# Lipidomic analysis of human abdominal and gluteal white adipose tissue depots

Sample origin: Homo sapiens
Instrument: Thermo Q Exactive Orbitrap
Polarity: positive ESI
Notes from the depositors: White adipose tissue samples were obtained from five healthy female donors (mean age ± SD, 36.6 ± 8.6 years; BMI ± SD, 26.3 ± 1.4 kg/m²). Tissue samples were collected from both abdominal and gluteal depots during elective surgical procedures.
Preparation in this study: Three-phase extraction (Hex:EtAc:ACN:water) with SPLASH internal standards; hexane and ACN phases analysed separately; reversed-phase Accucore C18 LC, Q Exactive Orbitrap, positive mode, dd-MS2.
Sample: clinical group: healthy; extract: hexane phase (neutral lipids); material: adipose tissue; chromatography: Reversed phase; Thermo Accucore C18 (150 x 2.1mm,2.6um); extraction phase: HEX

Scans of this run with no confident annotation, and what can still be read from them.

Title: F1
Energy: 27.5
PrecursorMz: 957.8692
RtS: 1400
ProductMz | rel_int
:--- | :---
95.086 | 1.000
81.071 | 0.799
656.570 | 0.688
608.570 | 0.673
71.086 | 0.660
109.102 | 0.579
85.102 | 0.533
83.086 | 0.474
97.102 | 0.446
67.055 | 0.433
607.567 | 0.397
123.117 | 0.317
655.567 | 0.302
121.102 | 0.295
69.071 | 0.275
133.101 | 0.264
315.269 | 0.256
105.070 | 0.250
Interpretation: Best ion formula, uncertain: C61H114NO6+.

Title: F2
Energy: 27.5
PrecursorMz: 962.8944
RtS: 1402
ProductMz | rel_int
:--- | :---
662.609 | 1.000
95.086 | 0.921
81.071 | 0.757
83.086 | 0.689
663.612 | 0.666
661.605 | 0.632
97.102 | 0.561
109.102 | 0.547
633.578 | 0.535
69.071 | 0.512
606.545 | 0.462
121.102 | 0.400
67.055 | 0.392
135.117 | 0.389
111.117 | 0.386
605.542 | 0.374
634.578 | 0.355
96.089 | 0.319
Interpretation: By mass alone: 111.117 C8H15+, 109.102 C8H13+, 97.102 C7H13+, 95.086 C7H11+, 83.086 C6H11+, 81.071 C6H9+, 69.071 C5H9+, 67.055 C5H7+.

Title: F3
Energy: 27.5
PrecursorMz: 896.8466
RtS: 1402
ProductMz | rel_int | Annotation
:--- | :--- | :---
95.086 | 1.000 | C7H11+
71.086 | 0.781 | C5H11+
81.071 | 0.770 | C6H9+
594.547 | 0.710 | C37H72NO4+
595.554 | 0.705 | 
83.086 | 0.597 | C6H11+
109.102 | 0.591 | C8H13+
596.561 | 0.570 | 
85.102 | 0.549 | C6H13+
97.102 | 0.544 | C7H13+
608.561 | 0.483 | 
593.543 | 0.446 | 
67.055 | 0.384 | C5H7+
69.071 | 0.355 | C5H9+
607.558 | 0.342 | 
96.089 | 0.327 | 
609.564 | 0.325 | C42H73O2+
597.564 | 0.314 | C41H73O2+
Interpretation: Best ion formula, uncertain: C59H110NO4+. Another ion of the same compound would help confirm this.

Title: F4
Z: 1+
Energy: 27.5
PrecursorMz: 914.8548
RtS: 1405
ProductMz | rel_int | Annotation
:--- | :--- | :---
603.536 | 1.000 | C39H71O4+
575.505 | 0.925 | C37H67O4+
95.086 | 0.708 | C7H11+
81.071 | 0.686 | C6H9+
83.086 | 0.594 | C6H11+
121.102 | 0.528 | 
135.117 | 0.514 | 
69.071 | 0.490 | C5H9+
97.102 | 0.469 | C7H13+
109.102 | 0.447 | C8H13+
265.253 | 0.394 | C18H33O+
67.055 | 0.364 | C5H7+
71.086 | 0.333 | C5H11+
631.567 | 0.328 | C41H75O4+
111.117 | 0.280 | C8H15+
547.473 | 0.264 | C35H63O4+
123.117 | 0.245 | 
85.102 | 0.241 | C6H13+
Interpretation: Ion C59H112NO5+, likely [M+NH4]+ of C59H108O5; structure open. Class: Glycerolipids. A better scan would help confirm this.

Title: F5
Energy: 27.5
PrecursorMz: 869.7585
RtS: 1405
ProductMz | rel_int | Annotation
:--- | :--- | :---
869.758 | 1.000 | C54H102NaO6+ precursor
95.086 | 0.219 | C7H11+
71.086 | 0.154 | C5H11+
81.071 | 0.146 | C6H9+
591.535 | 0.146 | C36H72NaO4+
585.486 | 0.145 | C36H66NaO4+
567.527 | 0.141 | 
613.518 | 0.139 | C38H70NaO4+
563.505 | 0.134 | 
109.102 | 0.123 | C8H13+
85.102 | 0.120 | C6H13+
83.086 | 0.114 | C6H11+
97.102 | 0.113 | C7H13+
568.530 | 0.103 | 
595.558 | 0.092 | 
579.536 | 0.083 | 
566.523 | 0.079 | 
601.518 | 0.076 | C37H70NaO4+
Interpretation: Best ion formula, uncertain: C54H102NaO6+.

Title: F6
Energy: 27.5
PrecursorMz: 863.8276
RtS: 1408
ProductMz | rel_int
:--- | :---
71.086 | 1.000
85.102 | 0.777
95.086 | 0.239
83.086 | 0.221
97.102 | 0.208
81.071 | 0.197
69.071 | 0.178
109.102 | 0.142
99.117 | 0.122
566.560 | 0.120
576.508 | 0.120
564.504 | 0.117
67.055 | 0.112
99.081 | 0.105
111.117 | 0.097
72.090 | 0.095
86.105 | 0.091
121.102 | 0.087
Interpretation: Best ion formula, uncertain: C55H108NO5+.

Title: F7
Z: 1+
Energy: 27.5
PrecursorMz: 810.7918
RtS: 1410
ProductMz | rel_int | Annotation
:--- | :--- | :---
71.086 | 1.000 | C5H11+
57.071 | 0.806 | C4H9+
85.102 | 0.773 | C6H13+
537.525 | 0.282 | C35H69O3+
57.034 | 0.243 | C3H5O+
99.117 | 0.128 | C7H15+
99.081 | 0.123 | C6H11O+
551.504 | 0.113 | 
95.086 | 0.094 | C7H11+
565.557 | 0.089 | C37H73O3+
523.473 | 0.078 | 
109.102 | 0.073 | C8H13+
81.071 | 0.070 | C6H9+
83.086 | 0.066 | C6H11+
113.133 | 0.065 | C8H17+
97.102 | 0.051 | C7H13+
69.071 | 0.045 | C5H9+
123.117 | 0.035 | 
Interpretation: Ion C51H104NO5+, likely [M+NH4]+ of C51H100O5; structure open. Class: Glycerolipids.

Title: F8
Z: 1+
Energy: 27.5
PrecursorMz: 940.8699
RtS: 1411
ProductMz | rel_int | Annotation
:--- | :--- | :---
601.520 | 1.000 | C39H69O4+
95.086 | 0.799 | C7H11+
71.086 | 0.752 | C5H11+
81.071 | 0.751 | C6H9+
85.102 | 0.589 | C6H13+
83.086 | 0.537 | C6H11+
109.102 | 0.516 | C8H13+
97.102 | 0.460 | C7H13+
67.055 | 0.442 | C5H7+
121.102 | 0.401 | 
69.070 | 0.399 | C5H9+
135.117 | 0.333 | 
123.117 | 0.281 | 
265.253 | 0.261 | C18H33O+
656.564 | 0.241 | C42H74NO4+
111.117 | 0.241 | C8H15+
573.489 | 0.232 | C37H65O4+
603.536 | 0.215 | C39H71O4+
Interpretation: Best ion formula, uncertain: C61H114NO5+. The spectrum may be mixed.
